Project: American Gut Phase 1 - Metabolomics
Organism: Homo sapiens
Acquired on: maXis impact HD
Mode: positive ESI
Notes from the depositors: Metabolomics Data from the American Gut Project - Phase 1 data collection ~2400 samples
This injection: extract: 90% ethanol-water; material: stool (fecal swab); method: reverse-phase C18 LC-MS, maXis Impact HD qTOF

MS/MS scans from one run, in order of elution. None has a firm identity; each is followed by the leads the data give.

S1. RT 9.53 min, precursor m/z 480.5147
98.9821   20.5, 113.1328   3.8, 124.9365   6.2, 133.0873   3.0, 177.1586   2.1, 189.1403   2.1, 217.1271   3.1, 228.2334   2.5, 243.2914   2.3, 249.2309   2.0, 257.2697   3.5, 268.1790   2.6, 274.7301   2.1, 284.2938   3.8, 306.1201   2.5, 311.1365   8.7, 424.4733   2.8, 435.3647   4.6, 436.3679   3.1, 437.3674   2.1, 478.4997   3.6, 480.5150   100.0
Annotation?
Best ion formula, uncertain: C32H66NO+. A better scan would help confirm this.

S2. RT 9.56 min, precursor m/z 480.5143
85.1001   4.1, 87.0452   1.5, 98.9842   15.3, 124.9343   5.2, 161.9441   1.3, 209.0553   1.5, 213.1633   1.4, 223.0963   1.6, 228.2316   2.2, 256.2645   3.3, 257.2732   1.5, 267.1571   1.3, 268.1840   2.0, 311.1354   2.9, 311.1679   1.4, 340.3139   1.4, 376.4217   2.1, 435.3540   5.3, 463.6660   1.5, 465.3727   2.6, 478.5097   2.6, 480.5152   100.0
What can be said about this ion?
Best ion formula, uncertain: C32H66NO+. A better scan would help confirm this.

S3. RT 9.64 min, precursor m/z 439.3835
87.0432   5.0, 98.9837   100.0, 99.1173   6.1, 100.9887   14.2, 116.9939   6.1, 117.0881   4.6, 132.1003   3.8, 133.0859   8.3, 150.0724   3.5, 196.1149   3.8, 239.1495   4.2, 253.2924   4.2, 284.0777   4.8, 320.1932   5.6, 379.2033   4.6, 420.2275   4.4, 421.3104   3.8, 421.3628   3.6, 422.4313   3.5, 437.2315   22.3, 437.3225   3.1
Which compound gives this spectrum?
Low-mass fragments fit 133.0859 C6H13O3+, 99.1173 C7H15+.

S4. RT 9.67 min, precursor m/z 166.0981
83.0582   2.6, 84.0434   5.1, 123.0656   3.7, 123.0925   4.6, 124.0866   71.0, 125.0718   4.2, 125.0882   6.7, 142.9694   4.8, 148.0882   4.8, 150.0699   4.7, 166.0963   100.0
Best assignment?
Likely formula C8H11N3O ([M+H]+, ion C8H12N3O+). Class: Organonitrogen compounds. A better scan would help confirm this. (p = 0.89).
Candidates for C8H11N3O [M+H]+, with the chance of each: 0.06 N-(2,5-dimethylpyrimidin-4-yl)acetamide, CC(=O)Nc1nc(C)ncc1C (in silico); 0.05 N-(2,6-dimethylpyrimidin-4-yl)acetamide, CC(=O)Nc1cc(C)nc(C)n1 (in silico); 0.05 N-(4,6-dimethylpyrimidin-2-yl)acetamide, CC(=O)Nc1nc(C)cc(C)n1; 0.84 something else
Peaks: 84.0434: C4H6NO+ loss of C4H6N2; 124.0866: C6H10N3+ loss of C2H2O; 166.0963: C8H12N3O+ precursor

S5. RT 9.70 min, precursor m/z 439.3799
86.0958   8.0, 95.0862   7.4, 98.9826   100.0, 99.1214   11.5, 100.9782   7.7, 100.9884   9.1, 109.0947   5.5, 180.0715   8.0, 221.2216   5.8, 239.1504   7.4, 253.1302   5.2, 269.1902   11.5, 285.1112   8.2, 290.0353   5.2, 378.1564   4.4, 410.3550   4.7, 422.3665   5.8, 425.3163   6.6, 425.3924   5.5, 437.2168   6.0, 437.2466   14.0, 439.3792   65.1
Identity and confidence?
Low-mass fragments fit 95.0862 C7H11+, 86.0958 C5H12N+.

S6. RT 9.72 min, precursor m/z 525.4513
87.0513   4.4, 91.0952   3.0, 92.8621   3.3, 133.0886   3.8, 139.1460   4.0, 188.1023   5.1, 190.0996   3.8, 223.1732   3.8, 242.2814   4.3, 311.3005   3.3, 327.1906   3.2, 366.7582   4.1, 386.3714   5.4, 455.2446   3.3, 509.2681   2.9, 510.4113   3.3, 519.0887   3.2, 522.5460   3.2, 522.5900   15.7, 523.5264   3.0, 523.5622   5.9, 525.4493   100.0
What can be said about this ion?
Best ion formula, uncertain: C32H61O5+. Another ion of the same compound would help confirm this.

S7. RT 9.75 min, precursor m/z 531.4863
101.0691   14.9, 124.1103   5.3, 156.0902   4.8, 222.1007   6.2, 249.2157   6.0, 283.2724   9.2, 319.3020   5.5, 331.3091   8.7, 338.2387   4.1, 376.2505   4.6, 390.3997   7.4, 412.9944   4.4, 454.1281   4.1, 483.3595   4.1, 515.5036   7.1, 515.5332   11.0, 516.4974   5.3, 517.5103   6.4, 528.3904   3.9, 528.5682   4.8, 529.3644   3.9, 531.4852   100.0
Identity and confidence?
Best ion formula, uncertain: C32H64N2NaO2+. Another ion of the same compound would help confirm this.

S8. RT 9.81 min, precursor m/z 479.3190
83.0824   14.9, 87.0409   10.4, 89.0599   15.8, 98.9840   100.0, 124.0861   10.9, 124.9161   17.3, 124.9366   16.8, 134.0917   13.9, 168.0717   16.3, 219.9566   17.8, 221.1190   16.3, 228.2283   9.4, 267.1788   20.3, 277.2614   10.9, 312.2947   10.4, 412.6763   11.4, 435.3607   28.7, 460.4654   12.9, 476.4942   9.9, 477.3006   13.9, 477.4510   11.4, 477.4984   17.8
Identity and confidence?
Low-mass fragments fit 124.0861 C6H10N3+, 89.0599 C4H9O2+.

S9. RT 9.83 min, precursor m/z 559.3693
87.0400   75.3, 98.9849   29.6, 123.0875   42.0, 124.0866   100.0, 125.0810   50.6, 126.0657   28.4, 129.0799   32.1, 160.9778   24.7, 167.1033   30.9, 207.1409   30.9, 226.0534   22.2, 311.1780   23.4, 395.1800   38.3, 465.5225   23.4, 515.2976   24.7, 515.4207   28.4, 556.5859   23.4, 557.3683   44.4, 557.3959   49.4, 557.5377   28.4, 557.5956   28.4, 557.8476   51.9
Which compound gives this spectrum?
Low-mass fragments fit 126.0657 C5H8N3O+, 124.0866 C6H10N3+.

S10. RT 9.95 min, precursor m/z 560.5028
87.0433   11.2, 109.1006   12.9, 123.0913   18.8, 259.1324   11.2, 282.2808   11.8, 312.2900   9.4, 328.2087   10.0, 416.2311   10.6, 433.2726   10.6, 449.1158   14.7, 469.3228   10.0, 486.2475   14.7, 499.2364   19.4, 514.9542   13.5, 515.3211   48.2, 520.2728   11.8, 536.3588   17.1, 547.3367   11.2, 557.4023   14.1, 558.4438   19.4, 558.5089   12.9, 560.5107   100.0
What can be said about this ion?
Low-mass fragments fit 123.0913 C7H11N2+, 109.1006 C8H13+, 87.0433 C4H7O2+.

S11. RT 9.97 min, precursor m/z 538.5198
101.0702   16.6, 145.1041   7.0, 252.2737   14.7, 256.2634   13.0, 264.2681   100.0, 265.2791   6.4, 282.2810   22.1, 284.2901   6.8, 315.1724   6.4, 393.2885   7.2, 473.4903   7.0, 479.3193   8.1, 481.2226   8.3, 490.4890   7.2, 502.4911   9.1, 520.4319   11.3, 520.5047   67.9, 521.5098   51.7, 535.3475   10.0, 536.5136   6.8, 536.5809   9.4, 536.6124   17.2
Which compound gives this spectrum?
Likely formula C34H67NO3 ([M+H]+, ion C34H68NO3+).

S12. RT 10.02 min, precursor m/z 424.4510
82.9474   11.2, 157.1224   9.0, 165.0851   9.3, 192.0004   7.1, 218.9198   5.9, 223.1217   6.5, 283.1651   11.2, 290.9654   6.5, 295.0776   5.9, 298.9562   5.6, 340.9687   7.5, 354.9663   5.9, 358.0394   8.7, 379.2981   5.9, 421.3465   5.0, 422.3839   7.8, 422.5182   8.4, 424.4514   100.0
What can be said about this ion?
Best ion formula, uncertain: C28H58NO+. A better scan would help confirm this.

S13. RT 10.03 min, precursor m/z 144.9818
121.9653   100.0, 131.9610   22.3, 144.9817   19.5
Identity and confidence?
Reads as inorganic or metal-containing ion. (p = 0.80)

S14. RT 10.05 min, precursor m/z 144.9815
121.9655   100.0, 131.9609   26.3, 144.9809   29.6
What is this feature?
Reads as inorganic or metal-containing ion. (p = 0.80)

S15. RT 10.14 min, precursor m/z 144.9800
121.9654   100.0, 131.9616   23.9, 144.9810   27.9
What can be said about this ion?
Reads as inorganic or metal-containing ion. (p = 0.80)
